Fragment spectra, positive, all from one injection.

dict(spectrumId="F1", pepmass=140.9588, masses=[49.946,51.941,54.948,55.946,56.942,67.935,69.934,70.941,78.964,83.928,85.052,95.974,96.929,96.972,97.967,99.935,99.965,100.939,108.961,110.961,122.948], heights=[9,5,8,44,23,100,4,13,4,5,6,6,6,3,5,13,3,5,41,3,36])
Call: Reads as inorganic or metal-containing ion. Retention time: 1161 s.

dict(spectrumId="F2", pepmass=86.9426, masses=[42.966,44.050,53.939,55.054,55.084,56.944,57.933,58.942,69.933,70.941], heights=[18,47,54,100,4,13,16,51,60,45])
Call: Reads as inorganic or metal-containing ion. Retention time: 1129 s.

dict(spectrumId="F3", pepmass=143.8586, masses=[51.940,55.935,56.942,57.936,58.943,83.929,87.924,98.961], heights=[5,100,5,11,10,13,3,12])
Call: Reads as inorganic or metal-containing ion. Retention time: 1150 s.

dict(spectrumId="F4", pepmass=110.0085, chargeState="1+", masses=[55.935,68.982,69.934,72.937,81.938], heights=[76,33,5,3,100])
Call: Reads as inorganic or metal-containing ion. Retention time: 1168 s.

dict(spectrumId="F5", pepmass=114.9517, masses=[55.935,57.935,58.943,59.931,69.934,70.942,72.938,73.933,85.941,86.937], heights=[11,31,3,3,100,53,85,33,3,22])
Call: Reads as inorganic or metal-containing ion. Retention time: 1140 s.

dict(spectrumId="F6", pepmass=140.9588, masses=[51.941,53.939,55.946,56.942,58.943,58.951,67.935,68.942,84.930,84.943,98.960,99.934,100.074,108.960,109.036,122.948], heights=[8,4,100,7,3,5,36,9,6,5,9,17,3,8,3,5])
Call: Reads as inorganic or metal-containing ion. Retention time: 1128 s.

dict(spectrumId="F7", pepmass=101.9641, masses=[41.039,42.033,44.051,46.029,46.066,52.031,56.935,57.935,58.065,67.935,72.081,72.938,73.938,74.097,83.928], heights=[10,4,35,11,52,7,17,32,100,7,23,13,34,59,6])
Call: No formula scored well. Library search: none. Retention time: 1119 s.

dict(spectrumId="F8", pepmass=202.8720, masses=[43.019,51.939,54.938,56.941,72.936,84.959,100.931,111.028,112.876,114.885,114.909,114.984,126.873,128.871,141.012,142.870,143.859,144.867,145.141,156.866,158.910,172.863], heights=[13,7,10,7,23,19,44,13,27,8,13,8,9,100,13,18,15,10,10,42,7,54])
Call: Reads as inorganic or metal-containing ion. Retention time: 1144 s.

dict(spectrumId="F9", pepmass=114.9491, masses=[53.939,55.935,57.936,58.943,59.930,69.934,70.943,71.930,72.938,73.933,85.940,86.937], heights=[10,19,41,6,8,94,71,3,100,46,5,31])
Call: Reads as inorganic or metal-containing ion. Retention time: 1143 s.

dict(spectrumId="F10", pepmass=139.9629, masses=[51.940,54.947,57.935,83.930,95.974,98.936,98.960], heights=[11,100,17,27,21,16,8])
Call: Reads as inorganic or metal-containing ion. Retention time: 1146 s.

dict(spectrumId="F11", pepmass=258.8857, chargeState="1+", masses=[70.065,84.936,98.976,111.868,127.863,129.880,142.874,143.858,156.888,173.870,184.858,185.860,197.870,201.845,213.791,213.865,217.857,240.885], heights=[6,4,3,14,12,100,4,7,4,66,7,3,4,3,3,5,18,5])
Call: Reads as inorganic or metal-containing ion. Retention time: 1149 s.

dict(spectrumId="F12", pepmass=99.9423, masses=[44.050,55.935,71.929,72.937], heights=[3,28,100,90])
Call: Reads as inorganic or metal-containing ion. Retention time: 1160 s.

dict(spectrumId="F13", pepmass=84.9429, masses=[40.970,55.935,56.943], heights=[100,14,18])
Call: Reads as inorganic or metal-containing ion. Retention time: 1116 s.

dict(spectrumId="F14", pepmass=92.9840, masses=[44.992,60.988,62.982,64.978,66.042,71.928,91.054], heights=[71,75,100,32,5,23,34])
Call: Reads as inorganic or metal-containing ion. Retention time: 1138 s.

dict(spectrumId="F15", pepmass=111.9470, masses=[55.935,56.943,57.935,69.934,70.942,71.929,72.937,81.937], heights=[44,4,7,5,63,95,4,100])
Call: Reads as inorganic or metal-containing ion. Retention time: 1154 s.

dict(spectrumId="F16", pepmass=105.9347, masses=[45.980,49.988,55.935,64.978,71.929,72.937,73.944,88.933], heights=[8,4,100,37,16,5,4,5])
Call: Reads as inorganic or metal-containing ion. Retention time: 1162 s.

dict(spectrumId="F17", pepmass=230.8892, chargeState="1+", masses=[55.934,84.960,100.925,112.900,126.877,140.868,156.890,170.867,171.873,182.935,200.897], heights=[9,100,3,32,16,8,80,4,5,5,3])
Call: Reads as inorganic or metal-containing ion. Retention time: 1156 s.

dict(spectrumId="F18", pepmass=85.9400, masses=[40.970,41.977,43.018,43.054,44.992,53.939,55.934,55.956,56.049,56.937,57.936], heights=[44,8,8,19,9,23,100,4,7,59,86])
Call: Reads as inorganic or metal-containing ion. Retention time: 1138 s.

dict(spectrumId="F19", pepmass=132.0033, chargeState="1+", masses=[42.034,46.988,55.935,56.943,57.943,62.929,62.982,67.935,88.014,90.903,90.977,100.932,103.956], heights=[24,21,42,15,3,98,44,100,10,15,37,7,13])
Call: Reads as inorganic or metal-containing ion. Retention time: 1134 s.

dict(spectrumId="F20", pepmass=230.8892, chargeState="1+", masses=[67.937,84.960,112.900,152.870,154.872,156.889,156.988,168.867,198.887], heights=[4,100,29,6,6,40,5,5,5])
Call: Reads as inorganic or metal-containing ion. Retention time: 1121 s.

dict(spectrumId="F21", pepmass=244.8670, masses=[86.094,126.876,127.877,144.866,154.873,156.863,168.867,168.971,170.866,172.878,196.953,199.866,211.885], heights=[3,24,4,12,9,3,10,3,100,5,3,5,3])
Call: Reads as inorganic or metal-containing ion. Retention time: 1156 s.

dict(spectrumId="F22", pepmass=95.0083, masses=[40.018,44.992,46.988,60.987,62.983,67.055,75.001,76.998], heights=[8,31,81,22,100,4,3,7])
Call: Reads as inorganic or metal-containing ion. Retention time: 1132 s.

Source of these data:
Sample origin: Homo sapiens
MS platform: 6545 Q-TOF LC/MS
Method: reversed-phase LC
Dose: 5 uL injection
Dataset: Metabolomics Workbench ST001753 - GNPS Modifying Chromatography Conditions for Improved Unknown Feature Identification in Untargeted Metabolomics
